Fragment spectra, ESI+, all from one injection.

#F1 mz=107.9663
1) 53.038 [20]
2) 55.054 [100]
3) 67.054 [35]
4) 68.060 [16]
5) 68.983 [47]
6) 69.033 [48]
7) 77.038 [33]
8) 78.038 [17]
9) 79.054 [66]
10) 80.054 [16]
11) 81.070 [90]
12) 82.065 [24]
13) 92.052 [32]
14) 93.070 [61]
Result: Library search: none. No confident formula. Retention time: 13.6 min.

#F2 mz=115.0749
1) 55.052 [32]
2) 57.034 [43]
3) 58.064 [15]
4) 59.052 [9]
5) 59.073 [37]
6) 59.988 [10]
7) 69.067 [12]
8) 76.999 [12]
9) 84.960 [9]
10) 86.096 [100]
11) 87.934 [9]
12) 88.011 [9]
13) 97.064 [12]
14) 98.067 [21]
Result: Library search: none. No confident formula. Losses from the precursor: H2O to 97.064. Low-mass fragments fit 58.064 C3H8N+, 57.034 C3H5O+. Retention time: 13.6 min.

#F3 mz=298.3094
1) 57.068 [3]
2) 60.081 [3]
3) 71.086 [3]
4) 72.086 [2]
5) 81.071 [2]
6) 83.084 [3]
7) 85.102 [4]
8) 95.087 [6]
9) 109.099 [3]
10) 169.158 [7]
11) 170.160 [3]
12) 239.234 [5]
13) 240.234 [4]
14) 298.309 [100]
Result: Tentative composition C19H40NO+. Retention time: 13.7 min.

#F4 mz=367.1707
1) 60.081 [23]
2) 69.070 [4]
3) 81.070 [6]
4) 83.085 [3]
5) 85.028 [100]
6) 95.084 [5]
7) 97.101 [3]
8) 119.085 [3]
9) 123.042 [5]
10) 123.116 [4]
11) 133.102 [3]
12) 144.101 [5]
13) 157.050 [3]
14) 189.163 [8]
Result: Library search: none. No confident formula. Low-mass fragments fit 85.028 C4H5O2+, 81.070 C6H9+, 60.081 C3H10N+. Retention time: 13.7 min.

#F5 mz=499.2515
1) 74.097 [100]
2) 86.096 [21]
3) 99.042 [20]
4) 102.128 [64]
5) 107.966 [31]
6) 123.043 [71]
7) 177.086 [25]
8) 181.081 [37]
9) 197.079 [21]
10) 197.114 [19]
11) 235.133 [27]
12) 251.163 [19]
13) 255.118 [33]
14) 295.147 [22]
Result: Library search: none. No confident formula. Low-mass fragments fit 102.128 C6H16N+, 86.096 C5H12N+, 74.097 C4H12N+. Retention time: 13.9 min.

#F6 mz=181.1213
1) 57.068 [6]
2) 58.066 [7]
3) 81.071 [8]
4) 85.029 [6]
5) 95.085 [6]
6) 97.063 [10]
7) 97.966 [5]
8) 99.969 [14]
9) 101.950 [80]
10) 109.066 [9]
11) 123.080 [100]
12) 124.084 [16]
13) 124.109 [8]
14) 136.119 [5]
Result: Tentative composition C11H17O2+. Much of the strong signal is not assigned to this ion. Retention time: 13.9 min.

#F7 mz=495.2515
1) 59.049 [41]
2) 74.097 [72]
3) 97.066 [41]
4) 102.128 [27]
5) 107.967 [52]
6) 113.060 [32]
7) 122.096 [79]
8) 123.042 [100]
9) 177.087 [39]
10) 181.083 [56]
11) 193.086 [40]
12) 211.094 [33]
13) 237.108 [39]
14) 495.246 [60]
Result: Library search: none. No confident formula. Low-mass fragments fit 122.096 C8H12N+, 102.128 C6H16N+, 74.097 C4H12N+, 59.049 C3H7O+. Retention time: 13.9 min.

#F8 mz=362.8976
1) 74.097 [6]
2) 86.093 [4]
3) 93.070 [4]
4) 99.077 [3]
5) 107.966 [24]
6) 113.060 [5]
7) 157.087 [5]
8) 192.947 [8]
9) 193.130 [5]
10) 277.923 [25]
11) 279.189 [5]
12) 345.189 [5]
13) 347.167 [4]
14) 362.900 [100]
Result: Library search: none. No confident formula. Low-mass fragments fit 93.070 C7H9+, 74.097 C4H12N+. Retention time: 13.9 min.

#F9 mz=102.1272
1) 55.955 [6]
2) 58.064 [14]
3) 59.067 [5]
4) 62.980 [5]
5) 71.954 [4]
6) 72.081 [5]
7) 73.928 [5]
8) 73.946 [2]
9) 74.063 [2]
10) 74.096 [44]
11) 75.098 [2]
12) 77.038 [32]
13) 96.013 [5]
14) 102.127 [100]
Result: C6H16N+; most likely C6H15N as [M+H]+. No structure assigned. Likely class: Organonitrogen compounds. Retention time: 13.9 min.
Structure candidates for C6H15N [M+H]+, most likely first: 11% Triethylamine, CCN(CC)CC; 11% hexylamine, CCCCCCN; 5% 1,3-Dimethylbutylamine, CC(C)CC(C)N; 4% butan-2-yl-methanidyl-methylazanium, [CH2-][NH+](C)C(C)CC; 69% none of these
Peak formulas, by exact mass: 58.064: C3H8N+ (loss of C3H8); 72.081: C4H10N+ (loss of C2H6); 74.096: C4H12N+ (loss of C2H4); 102.127: C6H16N+ precursor

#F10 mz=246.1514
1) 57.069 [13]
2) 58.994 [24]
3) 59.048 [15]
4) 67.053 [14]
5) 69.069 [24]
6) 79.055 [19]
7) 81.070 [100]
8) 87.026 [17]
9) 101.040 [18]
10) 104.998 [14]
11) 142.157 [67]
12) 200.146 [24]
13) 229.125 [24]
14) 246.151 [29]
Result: Tentatively 2-octyl-1,3-thiazolidine-4-carboxylic acid, CCCCCCCCC1NC(C(=O)O)CS1 (C12H23NO2S, [M+H]+). Likely class: Carboxylic acids and derivatives. Retention time: 13.9 min.
Structure candidates for C12H23NO2S [M+H]+, most likely first: 66% 2-octyl-1,3-thiazolidine-4-carboxylic acid, CCCCCCCCC1NC(C(=O)O)CS1; 34% none of these
Peak formulas, by exact mass: 57.069: C4H9+; 58.994: C2H3S+; 59.048: C3H7O+; 67.053: C5H7+; 69.069: C5H9+; 79.055: C6H7+; 81.070: C6H9+; 87.026: C4H7S+; 200.146: C11H22NS+ (loss of CH2O2); 229.125: C12H21O2S+ (loss of NH3); 246.151: C12H24NO2S+ precursor

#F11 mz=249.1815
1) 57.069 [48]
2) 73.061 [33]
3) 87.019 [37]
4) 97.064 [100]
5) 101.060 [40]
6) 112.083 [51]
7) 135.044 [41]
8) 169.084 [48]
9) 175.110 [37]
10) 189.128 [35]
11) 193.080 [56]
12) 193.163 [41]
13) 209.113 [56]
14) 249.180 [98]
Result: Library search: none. No confident formula. Low-mass fragments fit 57.069 C4H9+. Retention time: 14.0 min.

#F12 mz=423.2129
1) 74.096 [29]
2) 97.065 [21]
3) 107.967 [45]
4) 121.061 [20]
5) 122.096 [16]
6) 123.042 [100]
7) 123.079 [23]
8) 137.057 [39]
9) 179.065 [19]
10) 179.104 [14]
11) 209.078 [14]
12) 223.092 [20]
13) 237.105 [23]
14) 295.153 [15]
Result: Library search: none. No confident formula. Low-mass fragments fit 122.096 C8H12N+, 74.096 C4H12N+. Retention time: 14.1 min.

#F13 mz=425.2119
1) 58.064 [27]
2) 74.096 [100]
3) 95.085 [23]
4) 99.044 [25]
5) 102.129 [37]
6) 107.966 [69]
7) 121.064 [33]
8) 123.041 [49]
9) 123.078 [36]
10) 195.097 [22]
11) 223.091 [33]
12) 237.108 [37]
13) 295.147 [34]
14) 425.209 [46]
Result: Tentative composition C20H34NaO8+. This spectrum alone may not be enough to confirm it. Retention time: 14.3 min.
Peak formulas, by exact mass: 95.085: C7H11+; 99.044: C5H7O2+; 121.064: C8H9O+; 123.041: C5H8NaO2+; 123.078: C6H12NaO+; 237.108: C11H18NaO4+; 425.209: C20H34NaO8+ precursor

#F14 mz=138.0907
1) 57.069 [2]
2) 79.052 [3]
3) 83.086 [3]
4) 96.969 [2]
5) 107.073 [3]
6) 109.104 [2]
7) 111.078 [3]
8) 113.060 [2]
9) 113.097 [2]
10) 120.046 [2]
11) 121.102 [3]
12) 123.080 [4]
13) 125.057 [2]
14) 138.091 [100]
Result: Tentative composition C8H12NO+. Retention time: 14.3 min.

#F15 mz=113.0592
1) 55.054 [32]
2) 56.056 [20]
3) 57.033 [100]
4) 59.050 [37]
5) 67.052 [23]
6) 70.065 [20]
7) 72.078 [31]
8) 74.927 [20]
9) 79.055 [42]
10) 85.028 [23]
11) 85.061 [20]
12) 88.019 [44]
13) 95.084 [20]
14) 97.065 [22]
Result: Possibly a dimer of the ion at 57.033. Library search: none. No confident formula. Losses from the precursor: C2H4 to 85.028. Low-mass fragments fit 85.028 C4H5O2+, 79.055 C6H7+, 59.050 C3H7O+, 57.033 C3H5O+, 55.054 C4H7+. Retention time: 14.4 min.

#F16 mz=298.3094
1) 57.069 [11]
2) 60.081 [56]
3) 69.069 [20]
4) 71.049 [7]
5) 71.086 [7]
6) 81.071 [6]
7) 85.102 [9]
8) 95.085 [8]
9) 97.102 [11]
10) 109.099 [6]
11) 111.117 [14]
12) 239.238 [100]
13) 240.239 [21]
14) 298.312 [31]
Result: C19H40NO+; most likely C19H40NO as [M]+. No structure assigned. Retention time: 14.4 min.
Structure candidates for C19H40NO [M]+, most likely first: 15% CCCCCCCCCCCCC(=O)CCC[N+](C)(C)C (in silico); 5% trimethyl(5-oxohexadecyl)azanium, CCCCCCCCCCCC(=O)CCCC[N+](C)(C)C; 80% none of these
Peak formulas, by exact mass: 57.069: C4H9+; 60.081: C3H10N+; 69.069: C5H9+; 71.049: C4H7O+; 71.086: C5H11+; 81.071: C6H9+; 85.102: C6H13+; 95.085: C7H11+; 97.102: C7H13+; 111.117: C8H15+; 239.238: C16H31O+ (loss of C3H9N); 298.312: C19H40NO+ precursor

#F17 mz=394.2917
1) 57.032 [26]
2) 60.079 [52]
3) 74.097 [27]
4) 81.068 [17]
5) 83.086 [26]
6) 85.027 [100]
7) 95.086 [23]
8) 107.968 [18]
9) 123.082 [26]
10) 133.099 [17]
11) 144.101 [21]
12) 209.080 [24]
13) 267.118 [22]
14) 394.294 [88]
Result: Tentative composition C23H40NO4+. Retention time: 14.4 min.

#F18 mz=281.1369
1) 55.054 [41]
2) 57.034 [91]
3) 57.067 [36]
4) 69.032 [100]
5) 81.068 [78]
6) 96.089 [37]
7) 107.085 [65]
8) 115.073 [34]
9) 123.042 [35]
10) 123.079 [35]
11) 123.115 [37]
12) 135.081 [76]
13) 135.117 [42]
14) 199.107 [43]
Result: Tentative composition C15H21O5+. Retention time: 14.5 min.

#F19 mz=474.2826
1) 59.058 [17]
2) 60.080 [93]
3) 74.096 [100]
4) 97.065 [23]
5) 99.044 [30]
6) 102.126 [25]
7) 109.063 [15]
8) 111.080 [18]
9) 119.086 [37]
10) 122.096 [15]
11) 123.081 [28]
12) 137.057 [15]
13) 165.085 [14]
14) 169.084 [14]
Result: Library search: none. No confident formula. Low-mass fragments fit 123.081 C8H11O+, 122.096 C8H12N+, 119.086 C9H11+, 74.096 C4H12N+, 60.080 C3H10N+. Retention time: 14.5 min.

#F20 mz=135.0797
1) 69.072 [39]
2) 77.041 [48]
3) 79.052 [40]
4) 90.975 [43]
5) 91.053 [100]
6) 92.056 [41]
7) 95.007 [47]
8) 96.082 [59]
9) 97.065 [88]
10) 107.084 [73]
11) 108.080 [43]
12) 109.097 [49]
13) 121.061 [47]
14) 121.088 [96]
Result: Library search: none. No confident formula. Retention time: 14.5 min.

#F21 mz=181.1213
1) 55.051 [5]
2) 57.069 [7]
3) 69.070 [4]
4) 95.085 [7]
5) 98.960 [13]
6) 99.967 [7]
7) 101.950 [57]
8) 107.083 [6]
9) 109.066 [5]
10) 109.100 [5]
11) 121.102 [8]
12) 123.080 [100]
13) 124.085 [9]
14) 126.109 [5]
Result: Tentative composition C11H17O2+. Retention time: 14.5 min.
Peak formulas, by exact mass: 57.069: C4H9+; 69.070: C5H9+; 95.085: C7H11+ (loss of C4H6O2); 109.100: C8H13+ (loss of C3H4O2); 121.102: C9H13+ (loss of C2H4O2); 123.080: C8H11O+ (loss of C3H6O)

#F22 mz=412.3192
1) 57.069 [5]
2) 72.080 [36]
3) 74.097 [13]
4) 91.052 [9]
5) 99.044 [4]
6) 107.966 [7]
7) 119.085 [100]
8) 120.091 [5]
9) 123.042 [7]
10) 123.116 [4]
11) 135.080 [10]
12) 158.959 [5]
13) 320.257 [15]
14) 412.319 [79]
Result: Tentative composition C27H42NO2+. Retention time: 14.8 min.
Peak formulas, by exact mass: 57.069: C4H9+; 72.080: C4H10N+; 74.097: C4H12N+; 99.044: C5H7O2+; 119.085: C9H11+; 123.116: C9H15+; 135.080: C9H11O+; 320.257: C20H34NO2+ (loss of C7H8); 412.319: C27H42NO2+ precursor

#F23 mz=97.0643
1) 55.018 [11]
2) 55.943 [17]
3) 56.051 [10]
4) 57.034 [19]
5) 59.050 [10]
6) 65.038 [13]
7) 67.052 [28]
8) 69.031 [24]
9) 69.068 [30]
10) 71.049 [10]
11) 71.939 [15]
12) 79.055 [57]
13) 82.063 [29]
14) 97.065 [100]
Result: C6H9O+; most likely C6H8O as [M+H]+. No structure assigned. Retention time: 14.8 min.

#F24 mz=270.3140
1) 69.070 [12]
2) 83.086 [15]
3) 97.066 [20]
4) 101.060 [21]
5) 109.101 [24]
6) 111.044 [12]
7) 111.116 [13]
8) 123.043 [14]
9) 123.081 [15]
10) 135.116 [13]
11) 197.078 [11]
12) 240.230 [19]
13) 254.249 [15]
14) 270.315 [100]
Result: Tentative composition C18H40N+. Much of the strong signal is not assigned to this ion. Retention time: 14.8 min.

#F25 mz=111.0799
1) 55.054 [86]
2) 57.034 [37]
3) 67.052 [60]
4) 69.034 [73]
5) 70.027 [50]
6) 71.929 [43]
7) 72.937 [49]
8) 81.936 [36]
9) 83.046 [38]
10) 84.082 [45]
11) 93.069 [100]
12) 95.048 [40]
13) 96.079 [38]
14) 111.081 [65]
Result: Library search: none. No confident formula. Losses from the precursor: H2O to 93.069, C3H6 to 69.034. Low-mass fragments fit 57.034 C3H5O+, 55.054 C4H7+. Retention time: 14.9 min.

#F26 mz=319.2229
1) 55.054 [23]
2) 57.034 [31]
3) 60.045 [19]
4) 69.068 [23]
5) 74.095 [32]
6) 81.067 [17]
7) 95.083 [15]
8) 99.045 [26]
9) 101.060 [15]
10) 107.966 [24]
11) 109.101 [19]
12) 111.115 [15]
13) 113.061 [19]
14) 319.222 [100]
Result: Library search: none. No confident formula. Low-mass fragments fit 113.061 C6H9O2+, 101.060 C5H9O2+, 74.095 C4H12N+, 60.045 C2H6NO+, 57.034 C3H5O+, 55.054 C4H7+. Retention time: 15.0 min.

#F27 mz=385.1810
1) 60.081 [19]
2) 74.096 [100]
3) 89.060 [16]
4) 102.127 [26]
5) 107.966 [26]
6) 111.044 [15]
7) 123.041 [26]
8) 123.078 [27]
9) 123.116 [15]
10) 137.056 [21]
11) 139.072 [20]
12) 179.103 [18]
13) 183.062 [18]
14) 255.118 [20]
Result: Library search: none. No confident formula. Low-mass fragments fit 102.127 C6H16N+, 89.060 C4H9O2+, 74.096 C4H12N+, 60.081 C3H10N+. Retention time: 15.1 min.

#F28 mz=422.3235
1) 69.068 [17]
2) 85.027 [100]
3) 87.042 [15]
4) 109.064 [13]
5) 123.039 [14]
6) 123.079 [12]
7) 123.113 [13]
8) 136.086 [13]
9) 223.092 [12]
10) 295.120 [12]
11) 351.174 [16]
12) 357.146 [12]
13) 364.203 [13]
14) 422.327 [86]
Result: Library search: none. No confident formula. Retention time: 15.1 min.

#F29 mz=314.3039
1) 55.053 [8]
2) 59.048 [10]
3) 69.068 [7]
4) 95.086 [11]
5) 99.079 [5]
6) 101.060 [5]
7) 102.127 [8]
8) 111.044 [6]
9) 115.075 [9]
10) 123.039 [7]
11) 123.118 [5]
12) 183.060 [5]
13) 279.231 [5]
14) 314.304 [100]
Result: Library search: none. No confident formula. Low-mass fragments fit 102.127 C6H16N+, 95.086 C7H11+. Retention time: 15.2 min.

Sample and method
Study organism: Homo sapiens
MS platform: 6545 Q-TOF LC/MS
Data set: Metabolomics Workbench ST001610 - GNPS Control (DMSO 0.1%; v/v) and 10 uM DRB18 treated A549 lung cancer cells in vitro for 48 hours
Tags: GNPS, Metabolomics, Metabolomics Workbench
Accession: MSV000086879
